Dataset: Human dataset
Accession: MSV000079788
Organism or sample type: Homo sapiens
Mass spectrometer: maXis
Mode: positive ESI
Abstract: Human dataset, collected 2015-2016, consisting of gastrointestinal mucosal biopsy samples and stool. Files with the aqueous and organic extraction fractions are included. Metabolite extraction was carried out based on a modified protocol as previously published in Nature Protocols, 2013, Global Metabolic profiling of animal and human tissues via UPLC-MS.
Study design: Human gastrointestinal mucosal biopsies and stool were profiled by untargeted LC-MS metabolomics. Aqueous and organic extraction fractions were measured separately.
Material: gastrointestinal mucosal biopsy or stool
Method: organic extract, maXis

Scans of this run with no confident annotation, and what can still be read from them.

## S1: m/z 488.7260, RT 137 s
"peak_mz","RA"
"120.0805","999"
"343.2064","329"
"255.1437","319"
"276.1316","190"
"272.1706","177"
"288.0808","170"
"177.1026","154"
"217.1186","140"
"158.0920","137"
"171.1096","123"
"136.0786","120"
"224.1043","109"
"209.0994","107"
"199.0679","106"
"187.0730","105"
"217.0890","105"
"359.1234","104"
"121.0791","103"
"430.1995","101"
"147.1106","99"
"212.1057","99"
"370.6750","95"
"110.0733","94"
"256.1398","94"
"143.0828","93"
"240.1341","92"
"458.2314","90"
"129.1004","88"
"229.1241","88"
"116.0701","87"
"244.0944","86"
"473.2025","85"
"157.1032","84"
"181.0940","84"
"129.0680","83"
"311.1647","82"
Fragments with one fitting formula: 158.0920 C6H12N3O2+, 120.0805 C8H10N+, 116.0701 C5H10NO2+. Often a marker: 120.0805 (phenylalanine immonium); isomers are possible.

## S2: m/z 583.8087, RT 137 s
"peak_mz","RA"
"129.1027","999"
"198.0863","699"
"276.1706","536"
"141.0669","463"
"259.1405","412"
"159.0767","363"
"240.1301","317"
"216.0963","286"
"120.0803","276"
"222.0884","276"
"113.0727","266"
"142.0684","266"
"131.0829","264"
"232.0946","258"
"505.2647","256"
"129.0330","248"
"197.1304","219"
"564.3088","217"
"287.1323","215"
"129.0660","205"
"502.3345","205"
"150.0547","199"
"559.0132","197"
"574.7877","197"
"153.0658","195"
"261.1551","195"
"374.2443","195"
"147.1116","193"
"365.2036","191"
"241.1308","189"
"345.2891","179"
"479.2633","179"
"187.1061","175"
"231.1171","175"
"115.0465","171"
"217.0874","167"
Fragments with one fitting formula: 153.0658 C7H9N2O2+, 120.0803 C8H10N+. Often a marker: 120.0803 (phenylalanine immonium); isomers are possible.

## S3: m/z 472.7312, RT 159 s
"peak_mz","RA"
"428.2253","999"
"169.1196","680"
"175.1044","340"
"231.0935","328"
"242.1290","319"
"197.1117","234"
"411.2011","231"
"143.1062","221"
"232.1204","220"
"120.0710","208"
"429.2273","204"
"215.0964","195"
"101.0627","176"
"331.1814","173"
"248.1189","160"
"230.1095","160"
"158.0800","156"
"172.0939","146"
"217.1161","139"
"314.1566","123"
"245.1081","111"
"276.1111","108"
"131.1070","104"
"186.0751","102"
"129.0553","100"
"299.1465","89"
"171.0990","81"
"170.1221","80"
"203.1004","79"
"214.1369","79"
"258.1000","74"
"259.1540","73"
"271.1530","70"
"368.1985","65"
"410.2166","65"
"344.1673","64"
Fragments with one fitting formula: 143.1062 C8H15O2+, 131.1070 C7H15O2+.

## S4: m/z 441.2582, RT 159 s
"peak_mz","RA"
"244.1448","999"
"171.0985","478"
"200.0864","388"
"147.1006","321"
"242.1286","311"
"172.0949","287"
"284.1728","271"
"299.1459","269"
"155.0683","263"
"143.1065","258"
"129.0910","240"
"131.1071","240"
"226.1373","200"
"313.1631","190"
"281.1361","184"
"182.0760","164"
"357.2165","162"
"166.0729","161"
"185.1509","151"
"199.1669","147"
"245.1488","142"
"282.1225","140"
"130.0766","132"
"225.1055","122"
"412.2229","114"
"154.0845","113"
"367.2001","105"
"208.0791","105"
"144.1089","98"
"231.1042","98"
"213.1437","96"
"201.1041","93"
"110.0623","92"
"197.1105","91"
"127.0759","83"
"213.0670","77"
Fragments with one fitting formula: 143.1065 C8H15O2+, 131.1071 C7H15O2+, 129.0910 C7H13O2+.

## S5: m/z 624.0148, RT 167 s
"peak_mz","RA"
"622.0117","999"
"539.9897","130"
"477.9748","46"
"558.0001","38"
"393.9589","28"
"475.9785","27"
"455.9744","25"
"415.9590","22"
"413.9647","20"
Likely inorganic or metal-containing ion. Confidence 0.80.

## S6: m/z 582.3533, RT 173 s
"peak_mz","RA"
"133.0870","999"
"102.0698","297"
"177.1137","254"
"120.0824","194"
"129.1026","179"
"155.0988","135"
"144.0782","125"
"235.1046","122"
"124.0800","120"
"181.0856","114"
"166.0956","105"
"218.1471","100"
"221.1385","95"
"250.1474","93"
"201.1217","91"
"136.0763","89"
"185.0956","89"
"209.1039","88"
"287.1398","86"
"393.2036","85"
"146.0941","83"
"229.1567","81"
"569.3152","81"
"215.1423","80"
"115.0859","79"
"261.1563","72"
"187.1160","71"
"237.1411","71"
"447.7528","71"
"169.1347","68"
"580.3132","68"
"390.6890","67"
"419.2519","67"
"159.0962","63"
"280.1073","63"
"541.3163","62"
Fragments with one fitting formula: 129.1026 C6H13N2O+, 115.0859 C5H11N2O+.

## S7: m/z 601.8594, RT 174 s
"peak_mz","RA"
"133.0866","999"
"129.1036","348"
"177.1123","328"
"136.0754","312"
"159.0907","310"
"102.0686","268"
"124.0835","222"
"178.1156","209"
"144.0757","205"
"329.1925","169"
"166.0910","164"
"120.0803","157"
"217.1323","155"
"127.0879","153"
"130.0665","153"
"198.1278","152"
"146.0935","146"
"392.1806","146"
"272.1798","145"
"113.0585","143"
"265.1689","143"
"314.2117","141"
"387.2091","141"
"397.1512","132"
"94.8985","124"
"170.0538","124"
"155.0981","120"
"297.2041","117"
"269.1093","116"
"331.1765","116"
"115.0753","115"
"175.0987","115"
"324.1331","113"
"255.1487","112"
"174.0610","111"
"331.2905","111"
Fragments with one fitting formula: 159.0907 C10H11N2+, 144.0757 C5H10N3O2+, 136.0754 C8H10NO+, 120.0803 C8H10N+, 115.0753 C6H11O2+. Often a marker: 159.0907 (tryptophan immonium), 136.0754 (tyrosine immonium), 120.0803 (phenylalanine immonium); isomers are possible.

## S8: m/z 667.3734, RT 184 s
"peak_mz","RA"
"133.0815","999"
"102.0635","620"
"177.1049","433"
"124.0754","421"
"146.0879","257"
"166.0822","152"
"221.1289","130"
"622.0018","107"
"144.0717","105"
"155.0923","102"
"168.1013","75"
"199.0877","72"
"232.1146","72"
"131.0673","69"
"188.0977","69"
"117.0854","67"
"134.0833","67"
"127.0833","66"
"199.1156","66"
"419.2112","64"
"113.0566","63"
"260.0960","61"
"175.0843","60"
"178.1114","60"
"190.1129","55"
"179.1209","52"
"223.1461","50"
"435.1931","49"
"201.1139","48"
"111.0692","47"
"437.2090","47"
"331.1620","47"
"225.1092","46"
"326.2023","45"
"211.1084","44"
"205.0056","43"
Fragments with one fitting formula: 155.0923 C6H11N4O+, 124.0754 C7H10NO+.

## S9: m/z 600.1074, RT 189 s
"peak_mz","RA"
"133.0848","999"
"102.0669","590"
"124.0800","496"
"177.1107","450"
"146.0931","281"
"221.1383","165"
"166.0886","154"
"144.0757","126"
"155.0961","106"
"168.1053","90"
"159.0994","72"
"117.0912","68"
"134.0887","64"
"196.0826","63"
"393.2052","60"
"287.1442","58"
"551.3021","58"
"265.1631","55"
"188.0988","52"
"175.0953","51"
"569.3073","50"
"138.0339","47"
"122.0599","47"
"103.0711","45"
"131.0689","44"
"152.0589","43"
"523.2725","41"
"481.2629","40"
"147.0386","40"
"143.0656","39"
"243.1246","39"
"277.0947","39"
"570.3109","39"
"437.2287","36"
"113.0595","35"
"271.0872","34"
Fragments with one fitting formula: 144.0757 C5H10N3O2+, 117.0912 C6H13O2+.

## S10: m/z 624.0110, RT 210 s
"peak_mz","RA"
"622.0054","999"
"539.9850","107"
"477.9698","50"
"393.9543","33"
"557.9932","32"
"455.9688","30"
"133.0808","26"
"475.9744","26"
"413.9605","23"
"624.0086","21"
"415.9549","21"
Likely inorganic or metal-containing ion. Confidence 0.80.

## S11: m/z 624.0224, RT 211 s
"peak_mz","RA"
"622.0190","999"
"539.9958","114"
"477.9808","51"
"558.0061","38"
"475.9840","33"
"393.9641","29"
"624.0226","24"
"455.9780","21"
Likely inorganic or metal-containing ion. A better scan would help confirm this. Confidence 0.75.

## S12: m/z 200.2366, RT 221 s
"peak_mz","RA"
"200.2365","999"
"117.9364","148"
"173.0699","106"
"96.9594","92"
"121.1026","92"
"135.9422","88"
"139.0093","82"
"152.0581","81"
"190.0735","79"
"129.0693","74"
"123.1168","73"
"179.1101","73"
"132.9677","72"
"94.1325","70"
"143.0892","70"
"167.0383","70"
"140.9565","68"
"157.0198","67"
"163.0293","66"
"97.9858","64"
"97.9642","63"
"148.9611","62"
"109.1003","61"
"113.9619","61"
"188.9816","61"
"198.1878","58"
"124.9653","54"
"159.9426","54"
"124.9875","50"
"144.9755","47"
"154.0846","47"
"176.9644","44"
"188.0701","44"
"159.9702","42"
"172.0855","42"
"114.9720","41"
Ion formula probably C13H30N+.

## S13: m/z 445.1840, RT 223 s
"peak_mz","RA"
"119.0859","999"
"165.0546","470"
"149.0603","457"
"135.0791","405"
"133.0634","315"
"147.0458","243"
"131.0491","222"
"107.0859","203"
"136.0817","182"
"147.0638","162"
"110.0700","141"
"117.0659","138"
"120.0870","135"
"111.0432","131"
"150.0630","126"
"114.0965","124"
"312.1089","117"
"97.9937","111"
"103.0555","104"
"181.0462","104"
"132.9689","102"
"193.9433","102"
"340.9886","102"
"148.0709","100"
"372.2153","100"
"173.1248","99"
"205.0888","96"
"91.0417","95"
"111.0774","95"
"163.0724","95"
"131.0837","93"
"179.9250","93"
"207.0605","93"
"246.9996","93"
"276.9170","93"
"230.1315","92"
Ion C24H29O8+, likely [M+H]+ of C24H28O8; structure open.

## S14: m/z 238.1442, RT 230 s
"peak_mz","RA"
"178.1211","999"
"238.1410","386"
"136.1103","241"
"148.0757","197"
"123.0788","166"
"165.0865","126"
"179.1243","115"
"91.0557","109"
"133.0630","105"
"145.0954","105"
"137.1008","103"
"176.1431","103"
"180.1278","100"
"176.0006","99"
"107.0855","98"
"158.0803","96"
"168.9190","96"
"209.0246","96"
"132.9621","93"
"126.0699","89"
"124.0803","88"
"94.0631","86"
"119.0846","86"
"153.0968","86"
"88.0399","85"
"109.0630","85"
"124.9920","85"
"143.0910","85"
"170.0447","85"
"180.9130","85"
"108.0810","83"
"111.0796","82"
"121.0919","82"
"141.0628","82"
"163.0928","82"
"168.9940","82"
Ion formula C13H20NO3+; adduct and structure open. A better scan would help confirm this.

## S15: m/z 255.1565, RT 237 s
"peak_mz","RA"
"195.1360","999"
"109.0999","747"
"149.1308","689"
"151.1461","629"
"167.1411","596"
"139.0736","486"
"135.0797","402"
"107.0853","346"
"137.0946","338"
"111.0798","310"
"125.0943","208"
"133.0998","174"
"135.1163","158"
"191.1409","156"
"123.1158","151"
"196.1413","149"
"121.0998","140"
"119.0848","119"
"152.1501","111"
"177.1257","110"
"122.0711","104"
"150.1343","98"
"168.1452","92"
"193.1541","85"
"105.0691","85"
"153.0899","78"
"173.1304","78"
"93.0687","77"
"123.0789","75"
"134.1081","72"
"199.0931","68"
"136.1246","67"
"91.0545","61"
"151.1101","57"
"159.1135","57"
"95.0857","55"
Ion formula probably C12H24NaO4+. A better scan would help confirm this. Confidence 0.78.
Peak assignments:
91.0545 C7H7+ (loss of C5H17NaO4)
93.0687 C7H9+ (loss of C5H15NaO4)
95.0857 C7H11+ (loss of C5H13NaO4)
105.0691 C8H9+ (loss of C4H15NaO4)
107.0853 C8H11+ (loss of C4H13NaO4)
111.0798 C7H11O+ (loss of C5H13NaO3)
119.0848 C9H11+ (loss of C3H13NaO4)
123.1158 C9H15+ (loss of C3H9NaO4)
125.0943 C6H14NaO+ (loss of C6H10O3)
135.0797 C9H11O+ (loss of C3H13NaO3)
135.1163 C10H15+ (loss of C2H9NaO4)
139.0736 C6H12NaO2+ (loss of C6H12O2)
153.0899 C9H13O2+ (loss of C3H11NaO2)
167.1411 C9H20NaO+ (loss of C3H4O3)
191.1409 C11H20NaO+ (loss of CH2O2 + H2O)
195.1360 C10H20NaO2+ (loss of C2H4O2)
199.0931 C8H16NaO4+ (loss of C4H8)

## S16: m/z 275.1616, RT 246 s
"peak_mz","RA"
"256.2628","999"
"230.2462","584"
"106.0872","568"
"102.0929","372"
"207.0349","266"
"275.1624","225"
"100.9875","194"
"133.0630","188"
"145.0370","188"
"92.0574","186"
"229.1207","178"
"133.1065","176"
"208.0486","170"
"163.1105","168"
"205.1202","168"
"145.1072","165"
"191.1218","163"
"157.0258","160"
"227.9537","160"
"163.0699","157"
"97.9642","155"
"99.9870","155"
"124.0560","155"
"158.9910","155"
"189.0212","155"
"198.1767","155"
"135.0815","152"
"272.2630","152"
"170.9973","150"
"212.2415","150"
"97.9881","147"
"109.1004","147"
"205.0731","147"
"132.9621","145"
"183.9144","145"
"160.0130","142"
Neutral losses: C2H6O to 229.1207. Fragments with one fitting formula: 109.1004 C8H13+.
